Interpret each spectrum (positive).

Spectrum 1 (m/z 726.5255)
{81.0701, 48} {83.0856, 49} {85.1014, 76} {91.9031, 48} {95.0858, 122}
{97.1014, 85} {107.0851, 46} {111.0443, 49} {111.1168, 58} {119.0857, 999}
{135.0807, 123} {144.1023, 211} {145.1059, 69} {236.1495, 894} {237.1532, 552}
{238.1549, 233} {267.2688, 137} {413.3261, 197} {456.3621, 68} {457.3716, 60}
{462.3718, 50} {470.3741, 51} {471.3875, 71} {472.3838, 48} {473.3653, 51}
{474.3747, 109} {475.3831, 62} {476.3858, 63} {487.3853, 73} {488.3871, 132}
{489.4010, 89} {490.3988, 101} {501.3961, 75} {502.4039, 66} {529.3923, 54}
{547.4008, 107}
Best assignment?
Low-mass fragments fit 144.1023 C7H14NO2+, 135.0807 C9H11O+, 119.0857 C9H11+, 111.1168 C8H15+, 97.1014 C7H13+, 95.0858 C7H11+, 85.1014 C6H13+. It comes off at 10.6 min.

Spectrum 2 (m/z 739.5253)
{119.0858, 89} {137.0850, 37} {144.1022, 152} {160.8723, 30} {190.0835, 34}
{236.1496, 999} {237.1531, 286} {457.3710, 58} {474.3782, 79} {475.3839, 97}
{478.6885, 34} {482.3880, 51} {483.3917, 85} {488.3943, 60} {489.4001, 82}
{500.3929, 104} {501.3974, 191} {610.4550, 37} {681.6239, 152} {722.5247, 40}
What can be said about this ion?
Low-mass fragments fit 144.1022 C7H14NO2+, 119.0858 C9H11+. It comes off at 10.7 min.

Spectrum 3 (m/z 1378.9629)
{119.0856, 999}[C9H11+] {175.9797, 54} {216.1145, 64} {236.1502, 89}[C10H22NO5+] {272.2746, 58}
{460.3986, 97}[C26H54NO5+] {660.3456, 64} {681.4760, 123} {697.6157, 82} {698.5961, 205}
{796.9342, 70} {1013.4336, 59}
Annotation?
C84H132NO14+; most likely C42H64O7 as [2M+NH4]+. No structure assigned. Another ion of the same compound would help confirm this. Confidence 0.73. It comes off at 10.7 min.

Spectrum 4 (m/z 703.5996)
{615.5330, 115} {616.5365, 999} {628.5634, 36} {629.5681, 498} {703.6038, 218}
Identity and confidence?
Tentative composition C41H80N2NaO5+. Another ion of the same compound would help confirm this. It comes off at 10.8 min.

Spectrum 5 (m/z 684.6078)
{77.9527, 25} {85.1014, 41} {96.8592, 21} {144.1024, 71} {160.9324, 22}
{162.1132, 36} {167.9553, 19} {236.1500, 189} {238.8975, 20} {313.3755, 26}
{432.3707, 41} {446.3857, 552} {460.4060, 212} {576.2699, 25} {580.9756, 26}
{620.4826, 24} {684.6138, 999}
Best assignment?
Low-mass fragments fit 162.1132 C7H16NO3+, 144.1024 C7H14NO2+, 85.1014 C6H13+. It comes off at 10.9 min.

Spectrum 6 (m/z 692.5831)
{605.5127, 999} {618.5438, 464}[C37H73NNaO4+ (loss of C3H6O2)] {692.5817, 495}[precursor]
What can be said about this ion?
Tentative composition C40H79NNaO6+. Another ion of the same compound would help confirm this. Confidence 0.85. It comes off at 10.9 min.

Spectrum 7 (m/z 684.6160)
{85.1016, 28}[C6H13+] {91.9024, 29} {91.9071, 29} {144.1023, 59}[C7H14NO2+] {162.1131, 26}[C7H16NO3+]
{236.1500, 89}[C10H22NO5+] {284.9120, 26} {324.0912, 23} {350.2398, 21} {422.3955, 23}
{432.3696, 37}[C24H50NO5+] {446.3851, 582}[C25H52NO5+] {460.4018, 475}[C26H54NO5+] {474.4173, 58}[C27H56NO5+] {552.9892, 21}
{613.9260, 25} {673.6705, 28} {684.6146, 999}[precursor]
Identity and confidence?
Tentative composition C41H82NO6+. Confidence 0.50. It comes off at 11.5 min.

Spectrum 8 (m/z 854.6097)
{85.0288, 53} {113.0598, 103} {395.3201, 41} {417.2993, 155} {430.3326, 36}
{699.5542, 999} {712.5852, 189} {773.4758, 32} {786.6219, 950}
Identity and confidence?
Low-mass fragments fit 113.0598 C6H9O2+, 85.0288 C4H5O2+. It comes off at 12.1 min.

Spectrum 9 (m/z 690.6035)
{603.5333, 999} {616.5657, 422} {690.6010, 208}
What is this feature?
Ranked ion formulas (unconfirmed): C43H80NO5+ (69% of fragment height). Assuming C43H80NO5+: fragment formulas: 616.5657 C40H74NO3+, 603.5333 C39H71O4+. It comes off at 12.3 min.

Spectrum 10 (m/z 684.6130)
{91.0578, 31} {91.9051, 81} {99.9004, 29} {126.0460, 32} {144.1026, 59}[C7H14NO2+]
{162.1130, 54}[C7H16NO3+] {167.0559, 37}[C5H11O6+] {236.1500, 44}[C10H22NO5+] {301.0827, 29} {355.0695, 47}
{359.0291, 43} {429.0927, 36} {432.3703, 34}[C24H50NO5+] {446.3850, 454}[C25H52NO5+] {460.4008, 710}[C26H54NO5+]
{684.6151, 999}[precursor]
Identity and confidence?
Tentative composition C41H82NO6+. Confidence 0.50. It comes off at 12.4 min.

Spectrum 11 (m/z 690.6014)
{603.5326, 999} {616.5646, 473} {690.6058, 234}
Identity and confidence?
Tentative composition C43H80NO5+. A better scan would help confirm this. It comes off at 13.1 min.

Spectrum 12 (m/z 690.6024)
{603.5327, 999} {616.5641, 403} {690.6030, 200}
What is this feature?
Likely inorganic or metal-containing ion. Confidence 0.65. It comes off at 13.7 min.

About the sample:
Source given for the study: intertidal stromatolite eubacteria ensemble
MS platform: Q Exactive
Study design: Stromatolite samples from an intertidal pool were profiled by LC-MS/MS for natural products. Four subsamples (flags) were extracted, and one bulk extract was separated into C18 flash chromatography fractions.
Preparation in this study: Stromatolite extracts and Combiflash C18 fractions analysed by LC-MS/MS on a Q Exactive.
Setting: intertidal pool
Dataset: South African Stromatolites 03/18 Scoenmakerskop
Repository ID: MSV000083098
